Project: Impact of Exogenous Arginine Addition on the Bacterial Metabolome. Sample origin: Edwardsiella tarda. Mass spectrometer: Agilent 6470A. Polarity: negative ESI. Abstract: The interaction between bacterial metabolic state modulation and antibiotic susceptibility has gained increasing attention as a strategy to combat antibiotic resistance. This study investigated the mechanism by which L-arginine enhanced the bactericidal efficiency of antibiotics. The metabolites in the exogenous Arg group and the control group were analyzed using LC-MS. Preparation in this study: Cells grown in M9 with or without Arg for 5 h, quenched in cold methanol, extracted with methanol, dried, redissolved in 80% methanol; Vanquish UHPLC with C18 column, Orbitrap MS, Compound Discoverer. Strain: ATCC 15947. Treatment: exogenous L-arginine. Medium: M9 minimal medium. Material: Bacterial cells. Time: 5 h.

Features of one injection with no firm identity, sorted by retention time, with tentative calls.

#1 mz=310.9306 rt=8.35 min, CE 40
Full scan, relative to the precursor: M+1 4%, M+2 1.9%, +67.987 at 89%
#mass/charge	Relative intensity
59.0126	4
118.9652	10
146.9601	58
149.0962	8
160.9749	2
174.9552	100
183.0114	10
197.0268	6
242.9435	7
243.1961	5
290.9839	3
Reads as inorganic or metal-containing ion. (p = 0.80)

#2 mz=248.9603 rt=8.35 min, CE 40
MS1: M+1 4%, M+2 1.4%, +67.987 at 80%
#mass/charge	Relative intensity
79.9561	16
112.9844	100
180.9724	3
Ion formula C10H2O6P-; adduct and structure open. May be an in-source fragment. Much of the strong signal is not assigned to this ion.

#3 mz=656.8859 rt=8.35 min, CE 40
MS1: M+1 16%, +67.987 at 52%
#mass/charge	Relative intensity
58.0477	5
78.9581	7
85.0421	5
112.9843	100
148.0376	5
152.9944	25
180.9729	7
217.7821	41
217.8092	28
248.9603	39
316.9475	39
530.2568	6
Reads as inorganic or metal-containing ion. (p = 0.80)

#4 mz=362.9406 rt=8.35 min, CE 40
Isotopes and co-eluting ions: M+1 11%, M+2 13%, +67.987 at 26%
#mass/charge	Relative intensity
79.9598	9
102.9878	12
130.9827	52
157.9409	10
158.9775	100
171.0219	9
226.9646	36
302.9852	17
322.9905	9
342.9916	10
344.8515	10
Reads as inorganic or metal-containing ion. (p = 0.80)

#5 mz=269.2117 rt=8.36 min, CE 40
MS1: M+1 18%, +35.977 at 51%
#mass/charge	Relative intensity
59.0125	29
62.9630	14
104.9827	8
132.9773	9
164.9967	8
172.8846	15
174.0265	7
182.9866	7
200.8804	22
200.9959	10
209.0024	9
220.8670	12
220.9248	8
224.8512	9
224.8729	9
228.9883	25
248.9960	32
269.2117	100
Ion formula C16H29O3-; adduct and structure open. May be an in-source fragment.

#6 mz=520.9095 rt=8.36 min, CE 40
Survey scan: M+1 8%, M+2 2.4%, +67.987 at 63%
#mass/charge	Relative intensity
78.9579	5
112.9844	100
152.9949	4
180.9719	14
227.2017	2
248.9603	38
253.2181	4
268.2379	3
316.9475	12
Reads as inorganic or metal-containing ion. (p = 0.80)

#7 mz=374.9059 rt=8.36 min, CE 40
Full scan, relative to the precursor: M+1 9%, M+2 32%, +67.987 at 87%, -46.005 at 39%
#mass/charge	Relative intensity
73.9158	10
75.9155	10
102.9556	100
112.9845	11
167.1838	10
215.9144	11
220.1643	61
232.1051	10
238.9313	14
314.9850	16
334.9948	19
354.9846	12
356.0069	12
Reads as inorganic or metal-containing ion. (p = 0.65)

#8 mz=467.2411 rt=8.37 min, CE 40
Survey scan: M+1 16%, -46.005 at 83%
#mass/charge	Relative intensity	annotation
78.9584	9	O3P-
109.9255	9
152.9957	14	C3H6O5P-
191.8051	8
219.1091	14
219.1342	55
219.1574	16	C11H23O4-
220.2385	10
239.2011	100	C15H27O2-
276.0670	9
467.2412	43	C21H40O9P- precursor
Ion formula probably C21H40O9P-. (p = 0.65)

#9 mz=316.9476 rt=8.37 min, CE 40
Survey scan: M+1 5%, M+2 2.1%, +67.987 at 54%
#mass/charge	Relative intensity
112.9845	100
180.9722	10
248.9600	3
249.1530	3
Ion formula probably C13H2O8P-. May be an in-source fragment. Much of the strong signal is not assigned to this ion.

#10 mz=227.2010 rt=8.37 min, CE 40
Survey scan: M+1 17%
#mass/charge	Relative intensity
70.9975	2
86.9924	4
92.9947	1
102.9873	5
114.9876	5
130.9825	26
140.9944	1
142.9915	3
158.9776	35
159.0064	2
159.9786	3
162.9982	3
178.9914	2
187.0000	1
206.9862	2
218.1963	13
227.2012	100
Ion formula probably C14H27O2-. This scan alone may not settle the call.

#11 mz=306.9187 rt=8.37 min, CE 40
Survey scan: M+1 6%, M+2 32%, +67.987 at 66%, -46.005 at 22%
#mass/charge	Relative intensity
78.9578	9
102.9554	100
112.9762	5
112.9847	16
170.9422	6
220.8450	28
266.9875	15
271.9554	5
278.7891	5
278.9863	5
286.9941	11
Reads as inorganic or metal-containing ion. (p = 0.80)

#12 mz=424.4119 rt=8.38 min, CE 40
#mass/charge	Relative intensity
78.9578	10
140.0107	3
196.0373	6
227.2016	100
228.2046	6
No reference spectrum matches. Formula candidates: C27H54NO2- 0.32. The spectrum may be mixed.

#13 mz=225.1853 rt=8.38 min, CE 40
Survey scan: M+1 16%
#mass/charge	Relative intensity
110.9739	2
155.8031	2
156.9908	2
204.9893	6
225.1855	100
Ion formula probably C14H25O2-. This scan alone may not settle the call.

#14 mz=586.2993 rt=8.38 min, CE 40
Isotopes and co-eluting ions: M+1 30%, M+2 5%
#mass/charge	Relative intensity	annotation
78.9578	21	O3P-
140.0103	5	C2H7NO4P-
152.9949	13	C3H6O5P-
196.0372	14	C5H11NO5P-
218.0943	10	C9H17NO3P-
227.2012	100	C14H27O2-
227.2274	2
228.2044	3
253.2179	7	C16H29O2-
268.0576	3
424.2468	44	C19H39NO7P- (loss of C6H10O5)
450.2618	4
518.2443	2
586.2999	37	C25H49NO12P- precursor
Ion formula probably C25H49NO12P-. (p = 0.62).
Ranked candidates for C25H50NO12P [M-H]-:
  CCCCCCCCCCCCCC(=O)OCC(O)COP(=O)(O)OCCNCC1(O)OCC(O)C(O)C1O (in silico): 0.10
  other: 0.90

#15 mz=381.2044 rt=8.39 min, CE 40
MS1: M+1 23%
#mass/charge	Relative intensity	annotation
73.8772	5
78.9579	25	O3P-
110.9835	5	CH4O4P-
115.9197	5
152.9948	36	C3H6O5P-
175.1568	5
197.0434	4
213.1855	100	C13H25O2- (loss of C4H9O5P)
219.9703	16
219.9964	15
298.8563	5
300.9931	5
340.9827	8
360.9911	9
381.2064	20	C17H34O7P- precursor
Ion formula probably C17H34O7P-. (p = 0.72).
Ranked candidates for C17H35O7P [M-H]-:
  CCCCCCCCCCCCC(=O)OCC(O)COP(=O)(O)OC (in silico): 0.10
  CCC(C)CCCCCCCCC(=O)OCC(O)COP(=O)(O)OC (in silico): 0.03
  other: 0.87
